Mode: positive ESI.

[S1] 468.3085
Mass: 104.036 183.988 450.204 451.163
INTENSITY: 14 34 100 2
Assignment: Tentative composition C22H47NO7P+. This scan alone may not settle the call. Much of the strong signal is not assigned to this ion. Eluted at 380 s.

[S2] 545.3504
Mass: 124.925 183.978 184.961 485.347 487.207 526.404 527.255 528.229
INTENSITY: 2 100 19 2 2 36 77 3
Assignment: Tentative composition C31H50N2O4P+. This ion alone may not settle the call. Much of the strong signal is not assigned to this ion. Eluted at 385 s.

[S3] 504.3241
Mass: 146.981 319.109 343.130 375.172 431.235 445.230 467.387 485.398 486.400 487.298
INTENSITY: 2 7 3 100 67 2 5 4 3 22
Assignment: Tentative composition C29H47NO4P+. Eluted at 386 s.
Candidates for C29H43O4P [M+NH4]+, with the chance of each: CC(C)(C)c1cc2c(c(C(C)(C)C)c1)OP(=O)(O)Oc1c(cc(C(C)(C)C)cc1C(C)(C)C)C2, p=0.47; none of these, p=0.53

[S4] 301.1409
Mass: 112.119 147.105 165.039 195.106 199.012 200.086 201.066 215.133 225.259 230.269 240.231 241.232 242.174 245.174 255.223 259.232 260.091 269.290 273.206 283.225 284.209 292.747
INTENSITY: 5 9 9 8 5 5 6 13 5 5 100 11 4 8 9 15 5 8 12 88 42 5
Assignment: Ion formula C16H22NaO4+; adduct and structure open. This ion alone may not settle the call. Much of the strong signal is not assigned to this ion. Eluted at 396 s.

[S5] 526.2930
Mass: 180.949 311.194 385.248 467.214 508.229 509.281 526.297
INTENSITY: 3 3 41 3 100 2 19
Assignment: Tentative composition C27H45NO7P+. This scan alone may not settle the call. Much of the strong signal is not assigned to this ion. Eluted at 401 s.

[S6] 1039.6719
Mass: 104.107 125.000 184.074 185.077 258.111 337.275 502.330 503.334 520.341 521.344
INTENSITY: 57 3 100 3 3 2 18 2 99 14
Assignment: Peaks explained: 184.074 C5H15NO4P+, 104.107 C5H14NO+. Tentative composition C52H101N2O14P2+. Eluted at 411 s.

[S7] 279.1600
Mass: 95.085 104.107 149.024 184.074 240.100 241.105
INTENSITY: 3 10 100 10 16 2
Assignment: Likely formula C16H22O4 ([M+H]+, ion C16H23O4+). Eluted at 413 s.
Candidates for C16H22O4 [M+H]+, with the chance of each: Dibutyl phthalate, CCCCOC(=O)c1ccccc1C(=O)OCCCC, p=0.30; Diisobutyl phthalate, CC(C)COC(=O)c1ccccc1C(=O)OCC(C)C, p=0.07; MEHP, CCCCC(CC)COC(=O)c1ccccc1C(=O)O, p=0.05; none of these, p=0.58

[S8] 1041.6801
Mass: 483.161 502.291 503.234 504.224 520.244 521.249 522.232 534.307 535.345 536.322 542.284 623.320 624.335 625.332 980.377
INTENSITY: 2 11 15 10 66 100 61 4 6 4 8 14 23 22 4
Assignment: Tentative composition C52H101N2O14P2+. What was isolated is the M+2 isotope of that ion. Eluted at 416 s.

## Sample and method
Organism: Homo sapiens
Instrument: LTQ Velos ETD
Sample: material: blood plasma; clinical group: undiagnosed disease network participant (proband or relative); method: LC-MS/MS lipidomics, positive mode
Study: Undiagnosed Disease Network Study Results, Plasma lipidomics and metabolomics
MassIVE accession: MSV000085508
